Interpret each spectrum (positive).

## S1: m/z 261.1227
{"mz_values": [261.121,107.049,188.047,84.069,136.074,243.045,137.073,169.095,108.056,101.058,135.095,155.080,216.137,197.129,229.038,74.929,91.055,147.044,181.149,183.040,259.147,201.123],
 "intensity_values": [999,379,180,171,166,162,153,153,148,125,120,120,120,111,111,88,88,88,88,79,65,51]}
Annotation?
Best ion formula, uncertain: C14H17N2O3+. RT 3.6 min.
Possible structures for C14H16N2O3 [M+H]+ (probability): cyclo(tyrosyl-prolyl), O=C1NC(Cc2ccc(O)cc2)C(=O)N2CCCC12 (0.39) | none of these (0.61)
Peak assignments: m/z 261.121 precursor | m/z 169.095 C8H13N2O2+ | m/z 155.080 C7H11N2O2+ | m/z 147.044 C9H7O2+ | m/z 136.074 C8H10NO+ | m/z 107.049 C7H7O+ | m/z 101.058 C5H9O2+ | m/z 91.055 C7H7+

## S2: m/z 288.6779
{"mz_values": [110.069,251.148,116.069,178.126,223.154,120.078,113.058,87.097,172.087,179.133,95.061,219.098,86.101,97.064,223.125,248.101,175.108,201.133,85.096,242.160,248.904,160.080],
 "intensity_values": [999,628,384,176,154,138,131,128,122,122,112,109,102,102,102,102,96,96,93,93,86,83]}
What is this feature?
Not annotated. RT 3.5 min.

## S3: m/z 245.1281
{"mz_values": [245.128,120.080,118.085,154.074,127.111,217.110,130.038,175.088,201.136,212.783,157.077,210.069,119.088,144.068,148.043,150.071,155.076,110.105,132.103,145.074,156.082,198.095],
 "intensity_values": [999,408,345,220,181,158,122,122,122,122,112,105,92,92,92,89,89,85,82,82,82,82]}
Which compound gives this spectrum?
Best ion formula, uncertain: C14H17N2O2+. RT 3.5 min.

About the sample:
Sample origin: Escherichia coli
Acquired on: maXis 4G
Study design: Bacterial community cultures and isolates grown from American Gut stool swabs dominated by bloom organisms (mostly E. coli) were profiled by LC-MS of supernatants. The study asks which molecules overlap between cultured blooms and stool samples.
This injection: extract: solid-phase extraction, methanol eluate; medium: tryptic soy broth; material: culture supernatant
Dataset: AMG Bloom Attack
